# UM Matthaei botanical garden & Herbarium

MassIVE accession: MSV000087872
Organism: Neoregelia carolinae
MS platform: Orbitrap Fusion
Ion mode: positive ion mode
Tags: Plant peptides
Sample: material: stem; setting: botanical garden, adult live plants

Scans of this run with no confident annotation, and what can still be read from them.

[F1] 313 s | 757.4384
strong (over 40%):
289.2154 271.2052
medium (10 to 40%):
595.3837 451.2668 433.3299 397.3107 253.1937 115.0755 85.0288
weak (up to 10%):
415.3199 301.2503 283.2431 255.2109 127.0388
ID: Likely formula C39H64O14 ([M+H]+, ion C39H65O14+). Likely class: Steroids and steroid derivatives. Confidence 0.86.
Annotated peaks: 85.0288 = C4H5O2+ | 115.0755 = C6H11O2+ | 127.0388 = C6H7O3+ | 255.2109 = C19H27+ | 271.2052 = C19H27O+ | 283.2431 = C21H31+ | 289.2154 = C19H29O2+ | 397.3107 = C27H41O2+ | 415.3199 = C27H43O3+ | 433.3299 = C27H45O4+ | 595.3837 = C33H55O9+

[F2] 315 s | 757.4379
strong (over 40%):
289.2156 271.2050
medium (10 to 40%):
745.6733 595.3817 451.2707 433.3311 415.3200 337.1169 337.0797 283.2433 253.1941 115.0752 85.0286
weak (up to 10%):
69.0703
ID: Likely formula C39H64O14 ([M+H]+, ion C39H65O14+). Likely class: Steroids and steroid derivatives. Confidence 0.84.
Annotated peaks: 69.0703 = C5H9+ | 85.0286 = C4H5O2+ | 115.0752 = C6H11O2+ | 253.1941 = C19H25+ | 271.2050 = C19H27O+ | 283.2433 = C21H31+ | 289.2156 = C19H29O2+ | 415.3200 = C27H43O3+ | 433.3311 = C27H45O4+ | 451.2707 = C25H39O7+ | 595.3817 = C33H55O9+

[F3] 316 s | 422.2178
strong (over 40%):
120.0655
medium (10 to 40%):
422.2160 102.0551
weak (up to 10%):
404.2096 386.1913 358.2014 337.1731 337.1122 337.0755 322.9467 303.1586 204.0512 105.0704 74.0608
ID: Likely formula C22H31NO7 ([M+H]+, ion C22H32NO7+). Likely class: Carboxylic acids and derivatives. Confidence 0.79.
Annotated peaks: 74.0608 = C3H8NO+ | 102.0551 = C4H8NO2+ | 120.0655 = C4H10NO3+ | 303.1586 = C18H23O4+ | 422.2160 = C22H32NO7+ precursor

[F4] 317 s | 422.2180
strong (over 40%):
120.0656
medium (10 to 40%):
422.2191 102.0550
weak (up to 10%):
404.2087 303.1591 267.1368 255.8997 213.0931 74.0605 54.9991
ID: Likely formula C22H31NO7 ([M+H]+, ion C22H32NO7+). Likely class: Carboxylic acids and derivatives. Confidence 0.81.
Annotated peaks: 74.0605 = C3H8NO+ | 102.0550 = C4H8NO2+ | 120.0656 = C4H10NO3+ | 303.1591 = C18H23O4+ | 404.2087 = C22H30NO6+ loss of H2O | 422.2191 = C22H32NO7+ precursor

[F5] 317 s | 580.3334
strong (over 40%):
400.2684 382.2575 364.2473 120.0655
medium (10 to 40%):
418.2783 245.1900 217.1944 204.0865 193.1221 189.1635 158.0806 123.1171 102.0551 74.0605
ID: Best ion formula, uncertain: C27H50NO12+. Confidence 0.65.
Annotated peaks: 74.0605 = C3H8NO+ | 102.0551 = C4H8NO2+ | 120.0655 = C4H10NO3+ | 123.1171 = C9H15+ | 158.0806 = C7H12NO3+ | 189.1635 = C14H21+ | 193.1221 = C12H17O2+ | 204.0865 = C8H14NO5+ | 217.1944 = C16H25+ | 245.1900 = C17H25O+ | 382.2575 = C21H36NO5+ | 400.2684 = C21H38NO6+ | 418.2783 = C21H40NO7+

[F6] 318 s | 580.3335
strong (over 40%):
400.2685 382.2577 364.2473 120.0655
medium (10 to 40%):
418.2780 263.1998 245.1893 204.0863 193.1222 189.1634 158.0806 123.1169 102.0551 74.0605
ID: Best ion formula, uncertain: C27H50NO12+. Confidence 0.65.
Annotated peaks: 74.0605 = C3H8NO+ | 102.0551 = C4H8NO2+ | 120.0655 = C4H10NO3+ | 123.1169 = C9H15+ | 158.0806 = C7H12NO3+ | 189.1634 = C14H21+ | 193.1222 = C12H17O2+ | 204.0863 = C8H14NO5+ | 245.1893 = C17H25O+ | 263.1998 = C17H27O2+ | 382.2577 = C21H36NO5+ | 400.2685 = C21H38NO6+

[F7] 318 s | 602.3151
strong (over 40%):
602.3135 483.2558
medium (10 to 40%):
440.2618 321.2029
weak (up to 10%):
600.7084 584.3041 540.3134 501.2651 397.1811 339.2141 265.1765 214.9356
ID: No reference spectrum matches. Formula: undetermined. Neutral losses: H2O to 584.3041, C6H10O5 to 440.2618.

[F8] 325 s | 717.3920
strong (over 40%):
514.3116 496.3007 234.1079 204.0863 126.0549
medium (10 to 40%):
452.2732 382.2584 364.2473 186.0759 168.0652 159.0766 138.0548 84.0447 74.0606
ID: Likely formula C33H56N4O13 ([M+H]+, ion C33H57N4O13+). Likely class: Organooxygen compounds. Confidence 0.85.
Annotated peaks: 74.0606 = C3H8NO+ | 84.0447 = C4H6NO+ | 126.0549 = C6H8NO2+ | 138.0548 = C7H8NO2+ | 159.0766 = C6H11N2O3+ | 168.0652 = C8H10NO3+ | 186.0759 = C8H12NO4+ | 204.0863 = C8H14NO5+ | 234.1079 = C8H16N3O5+ | 382.2584 = C21H36NO5+ | 496.3007 = C25H42N3O7+ | 514.3116 = C25H44N3O8+

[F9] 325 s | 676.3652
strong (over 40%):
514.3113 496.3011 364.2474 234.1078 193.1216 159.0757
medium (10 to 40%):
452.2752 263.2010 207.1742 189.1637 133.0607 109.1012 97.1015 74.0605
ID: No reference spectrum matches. Formula: undetermined. Neutral losses: C6H10O5 to 514.3113, C6H12O6 to 496.3011. By mass alone: 109.1012 C8H13+, 97.1015 C7H13+, 74.0605 C3H8NO+.

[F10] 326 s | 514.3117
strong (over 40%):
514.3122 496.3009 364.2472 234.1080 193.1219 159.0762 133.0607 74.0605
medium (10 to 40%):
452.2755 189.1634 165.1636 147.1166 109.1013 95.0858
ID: Tentatively Eucalactam B, CCC(C)C1OC(=O)CNC(=O)CNC(=O)C(C(C)O)NC(=O)C(C)C(O)CC(O)CCC=CC1C or a related isomer (C25H43N3O8, [M+H]+). Confidence 0.52.
Structure candidates for C25H43N3O8 [M+H]+, most likely first: Eucalactam B, CCC(C)C1OC(=O)CNC(=O)CNC(=O)C(C(C)O)NC(=O)C(C)C(O)CC(O)CCC=CC1C, p=0.36 | something else, p=0.64
Annotated peaks: 74.0605 = C3H8NO+ | 95.0858 = C7H11+ | 109.1013 = C8H13+ | 133.0607 = C4H9N2O3+ | 147.1166 = C11H15+ | 159.0762 = C6H11N2O3+ | 165.1636 = C12H21+ | 189.1634 = C14H21+ | 193.1219 = C12H17O2+ | 234.1080 = C8H16N3O5+ | 364.2472 = C21H34NO4+ | 452.2755 = C23H38N3O6+ loss of C2H6O2 | 496.3009 = C25H42N3O7+ loss of H2O | 514.3122 = C25H44N3O8+ precursor

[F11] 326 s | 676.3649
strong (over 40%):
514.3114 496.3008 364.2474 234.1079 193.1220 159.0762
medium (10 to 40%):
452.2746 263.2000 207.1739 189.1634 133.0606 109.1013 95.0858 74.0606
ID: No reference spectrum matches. Formula: undetermined. Neutral losses: C6H10O5 to 514.3114, C6H12O6 to 496.3008. By mass alone: 159.0762 C6H11N2O3+, 109.1013 C8H13+, 95.0858 C7H11+, 74.0606 C3H8NO+.

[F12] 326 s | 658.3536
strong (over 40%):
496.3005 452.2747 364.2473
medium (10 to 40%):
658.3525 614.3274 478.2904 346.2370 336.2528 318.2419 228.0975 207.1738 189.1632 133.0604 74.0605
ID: Best ion formula, uncertain: C33H53O13+. What was isolated is the M+1 isotope of that ion. Confidence 0.50.

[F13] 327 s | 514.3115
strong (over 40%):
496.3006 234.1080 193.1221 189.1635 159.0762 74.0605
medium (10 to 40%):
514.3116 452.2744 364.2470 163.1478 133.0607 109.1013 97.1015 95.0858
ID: Tentatively Eucalactam B, CCC(C)C1OC(=O)CNC(=O)CNC(=O)C(C(C)O)NC(=O)C(C)C(O)CC(O)CCC=CC1C or a related isomer (C25H43N3O8, [M+H]+). Confidence 0.52.
Structure candidates for C25H43N3O8 [M+H]+, most likely first: Eucalactam B, CCC(C)C1OC(=O)CNC(=O)CNC(=O)C(C(C)O)NC(=O)C(C)C(O)CC(O)CCC=CC1C, p=0.36 | something else, p=0.64
Annotated peaks: 74.0605 = C3H8NO+ | 95.0858 = C7H11+ | 97.1015 = C7H13+ | 109.1013 = C8H13+ | 133.0607 = C4H9N2O3+ | 159.0762 = C6H11N2O3+ | 163.1478 = C12H19+ | 189.1635 = C14H21+ | 193.1221 = C12H17O2+ | 234.1080 = C8H16N3O5+ | 364.2470 = C21H34NO4+ | 452.2744 = C23H38N3O6+ loss of C2H6O2 | 496.3006 = C25H42N3O7+ loss of H2O | 514.3116 = C25H44N3O8+ precursor

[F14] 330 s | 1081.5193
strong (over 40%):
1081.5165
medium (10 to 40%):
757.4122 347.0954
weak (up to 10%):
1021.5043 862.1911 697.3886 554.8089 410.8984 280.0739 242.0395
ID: Likely formula C52H82O22 ([M+Na]+, ion C52H82NaO22+). Likely class: Prenol lipids. Confidence 0.90.
Annotated peaks: 280.0739 = C17H12O4+• | 347.0954 = C12H20NaO10+ | 697.3886 = C29H61O18+ | 757.4122 = C40H62NaO12+ | 1081.5165 = C52H82NaO22+ precursor

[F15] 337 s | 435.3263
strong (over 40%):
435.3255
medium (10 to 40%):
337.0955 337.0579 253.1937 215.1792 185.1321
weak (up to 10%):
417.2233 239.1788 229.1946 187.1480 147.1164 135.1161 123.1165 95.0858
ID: Best ion formula, uncertain: C30H43O2+. Confidence 0.59.
Annotated peaks: 95.0858 = C7H11+ | 123.1165 = C9H15+ | 135.1161 = C10H15+ | 147.1164 = C11H15+ | 185.1321 = C14H17+ | 187.1480 = C14H19+ | 215.1792 = C16H23+ | 229.1946 = C17H25+ | 239.1788 = C18H23+ | 435.3255 = C30H43O2+ precursor

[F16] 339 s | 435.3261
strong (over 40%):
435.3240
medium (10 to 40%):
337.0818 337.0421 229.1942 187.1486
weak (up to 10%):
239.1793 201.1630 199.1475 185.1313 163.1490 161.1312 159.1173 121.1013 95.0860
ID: Best ion formula, uncertain: C30H43O2+. Confidence 0.80.
Annotated peaks: 95.0860 = C7H11+ | 121.1013 = C9H13+ | 159.1173 = C12H15+ | 163.1490 = C12H19+ | 187.1486 = C14H19+ | 199.1475 = C15H19+ | 201.1630 = C15H21+ | 229.1942 = C17H25+ | 239.1793 = C18H23+ | 435.3240 = C30H43O2+ precursor

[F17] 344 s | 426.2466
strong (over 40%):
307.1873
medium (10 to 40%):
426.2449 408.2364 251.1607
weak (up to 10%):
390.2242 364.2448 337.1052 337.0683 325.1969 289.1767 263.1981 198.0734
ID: Best ion formula, uncertain: C20H37NNaO7+. Likely class: Carboxylic acids and derivatives. Confidence 0.58.
Annotated peaks: 289.1767 = C16H26NaO3+ | 307.1873 = C16H28NaO4+ | 408.2364 = C20H35NNaO6+ loss of H2O | 426.2449 = C20H37NNaO7+ precursor

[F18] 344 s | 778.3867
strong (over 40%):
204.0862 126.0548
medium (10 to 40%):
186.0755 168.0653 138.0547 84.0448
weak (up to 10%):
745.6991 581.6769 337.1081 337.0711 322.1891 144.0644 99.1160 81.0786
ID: Best ion formula, uncertain: C36H60NO17+. Confidence 0.66.
Annotated peaks: 84.0448 = C4H6NO+ | 126.0548 = C6H8NO2+ | 138.0547 = C7H8NO2+ | 168.0653 = C8H10NO3+ | 186.0755 = C8H12NO4+ | 204.0862 = C8H14NO5+ | 337.0711 = C19H13O6+ | 337.1081 = C20H17O5+

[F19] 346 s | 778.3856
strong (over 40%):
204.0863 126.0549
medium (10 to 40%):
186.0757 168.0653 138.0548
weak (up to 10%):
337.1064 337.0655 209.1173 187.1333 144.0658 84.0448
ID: Best ion formula, uncertain: C36H60NO17+. Confidence 0.66.
Annotated peaks: 84.0448 = C4H6NO+ | 126.0549 = C6H8NO2+ | 138.0548 = C7H8NO2+ | 144.0658 = C6H10NO3+ | 168.0653 = C8H10NO3+ | 186.0757 = C8H12NO4+ | 204.0863 = C8H14NO5+

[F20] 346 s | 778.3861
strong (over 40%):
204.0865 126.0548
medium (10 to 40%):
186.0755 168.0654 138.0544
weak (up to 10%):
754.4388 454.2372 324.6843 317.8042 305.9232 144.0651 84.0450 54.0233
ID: Best ion formula, uncertain: C36H60NO17+. Confidence 0.66.
Annotated peaks: 84.0450 = C4H6NO+ | 126.0548 = C6H8NO2+ | 138.0544 = C7H8NO2+ | 144.0651 = C6H10NO3+ | 168.0654 = C8H10NO3+ | 186.0755 = C8H12NO4+ | 204.0865 = C8H14NO5+

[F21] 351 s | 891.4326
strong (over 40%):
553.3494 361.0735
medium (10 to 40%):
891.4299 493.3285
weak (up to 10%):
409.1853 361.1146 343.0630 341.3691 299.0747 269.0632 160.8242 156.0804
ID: Likely formula C44H68O17 ([M+Na]+, ion C44H68NaO17+). Confidence 0.89.
Structure candidates for C44H68O17 [M+Na]+, most likely first: CC(=O)OC1CC(C)(C(=O)O)CC2C3=CCC4C5(C)CCC(OC6OC(C(=O)O)C(O)C(O)C6OC6OC(CO)C(O)C(O)C6O)C(C)(CO)C5CCC4(C)C3(C)CCC12C (in silico), p=0.12 | something else, p=0.88
Annotated peaks: 269.0632 = C10H14NaO7+ | 343.0630 = C12H16NaO10+ | 361.0735 = C12H18NaO11+ | 361.1146 = C15H21O10+ | 493.3285 = C30H46NaO4+ | 553.3494 = C32H50NaO6+ | 891.4299 = C44H68NaO17+ precursor

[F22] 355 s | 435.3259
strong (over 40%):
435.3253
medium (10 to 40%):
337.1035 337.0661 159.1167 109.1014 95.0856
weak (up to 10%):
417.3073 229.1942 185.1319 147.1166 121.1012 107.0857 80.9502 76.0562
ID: Best ion formula, uncertain: C30H43O2+. Confidence 0.61.
Annotated peaks: 95.0856 = C7H11+ | 107.0857 = C8H11+ | 109.1014 = C8H13+ | 121.1012 = C9H13+ | 147.1166 = C11H15+ | 159.1167 = C12H15+ | 185.1319 = C14H17+ | 229.1942 = C17H25+ | 435.3253 = C30H43O2+ precursor

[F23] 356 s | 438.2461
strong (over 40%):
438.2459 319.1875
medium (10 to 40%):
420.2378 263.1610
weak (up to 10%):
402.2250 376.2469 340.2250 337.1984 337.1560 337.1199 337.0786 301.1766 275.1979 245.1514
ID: Likely formula C21H37NO7 ([M+Na]+, ion C21H37NNaO7+). Likely class: Carboxylic acids and derivatives. This ion alone may not settle the call. Confidence 0.84.
Annotated peaks: 263.1610 = C14H24NaO3+ | 275.1979 = C16H28NaO2+ | 301.1766 = C17H26NaO3+ | 319.1875 = C17H28NaO4+ | 337.1984 = C17H30NaO5+ | 376.2469 = C20H35NNaO4+ loss of CH2O3 | 420.2378 = C21H35NNaO6+ loss of H2O | 438.2459 = C21H37NNaO7+ precursor

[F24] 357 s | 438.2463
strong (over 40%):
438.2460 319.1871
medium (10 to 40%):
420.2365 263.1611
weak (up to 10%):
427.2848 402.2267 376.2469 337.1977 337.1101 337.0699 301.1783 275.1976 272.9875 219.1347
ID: Likely formula C21H37NO7 ([M+Na]+, ion C21H37NNaO7+). Likely class: Carboxylic acids and derivatives. This ion alone may not settle the call. Confidence 0.84.
Annotated peaks: 263.1611 = C14H24NaO3+ | 301.1783 = C17H26NaO3+ | 319.1871 = C17H28NaO4+ | 337.1977 = C17H30NaO5+ | 376.2469 = C20H35NNaO4+ loss of CH2O3 | 420.2365 = C21H35NNaO6+ loss of H2O | 438.2460 = C21H37NNaO7+ precursor

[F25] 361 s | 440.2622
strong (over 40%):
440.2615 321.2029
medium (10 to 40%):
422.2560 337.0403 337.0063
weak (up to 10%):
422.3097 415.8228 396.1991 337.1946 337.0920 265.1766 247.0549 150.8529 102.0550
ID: Likely formula C21H39NO7 ([M+Na]+, ion C21H39NNaO7+). This scan alone may not settle the call. Confidence 0.86.
Annotated peaks: 102.0550 = C4H8NO2+ | 265.1766 = C14H26NaO3+ | 321.2029 = C17H30NaO4+ | 396.1991 = C18H31NNaO7+ loss of C3H8 | 440.2615 = C21H39NNaO7+ precursor

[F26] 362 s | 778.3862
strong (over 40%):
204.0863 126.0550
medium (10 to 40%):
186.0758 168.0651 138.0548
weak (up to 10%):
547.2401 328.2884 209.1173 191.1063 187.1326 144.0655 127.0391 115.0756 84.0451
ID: Best ion formula, uncertain: C36H60NO17+. Confidence 0.66.
Annotated peaks: 84.0451 = C4H6NO+ | 126.0550 = C6H8NO2+ | 138.0548 = C7H8NO2+ | 168.0651 = C8H10NO3+ | 186.0758 = C8H12NO4+ | 204.0863 = C8H14NO5+

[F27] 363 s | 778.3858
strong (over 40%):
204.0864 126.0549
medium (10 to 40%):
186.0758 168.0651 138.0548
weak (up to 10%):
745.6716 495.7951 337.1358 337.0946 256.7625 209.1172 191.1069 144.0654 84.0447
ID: Best ion formula, uncertain: C36H60NO17+. Confidence 0.66.
Annotated peaks: 84.0447 = C4H6NO+ | 126.0549 = C6H8NO2+ | 138.0548 = C7H8NO2+ | 144.0654 = C6H10NO3+ | 168.0651 = C8H10NO3+ | 186.0758 = C8H12NO4+ | 204.0864 = C8H14NO5+ | 209.1172 = C12H17O3+

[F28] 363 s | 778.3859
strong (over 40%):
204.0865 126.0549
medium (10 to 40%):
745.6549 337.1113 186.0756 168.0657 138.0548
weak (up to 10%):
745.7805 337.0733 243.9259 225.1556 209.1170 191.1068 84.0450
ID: Best ion formula, uncertain: C36H60NO17+. Confidence 0.66.
Annotated peaks: 84.0450 = C4H6NO+ | 126.0549 = C6H8NO2+ | 138.0548 = C7H8NO2+ | 168.0657 = C8H10NO3+ | 186.0756 = C8H12NO4+ | 191.1068 = C12H15O2+ | 204.0865 = C8H14NO5+ | 209.1170 = C12H17O3+ | 337.1113 = C23H15NO2+•

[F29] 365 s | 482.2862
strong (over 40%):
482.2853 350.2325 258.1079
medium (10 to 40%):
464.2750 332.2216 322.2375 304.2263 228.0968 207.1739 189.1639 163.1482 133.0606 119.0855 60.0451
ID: Best ion formula, uncertain: C24H40N3O7+. Confidence 0.84.
Annotated peaks: 60.0451 = C2H6NO+ | 119.0855 = C9H11+ | 133.0606 = C4H9N2O3+ | 163.1482 = C12H19+ | 189.1639 = C14H21+ | 207.1739 = C14H23O+ | 258.1079 = C10H16N3O5+ | 304.2263 = C19H30NO2+ | 322.2375 = C19H32NO3+ | 332.2216 = C20H30NO3+ | 350.2325 = C20H32NO4+ | 464.2750 = C24H38N3O6+ loss of H2O | 482.2853 = C24H40N3O7+ precursor
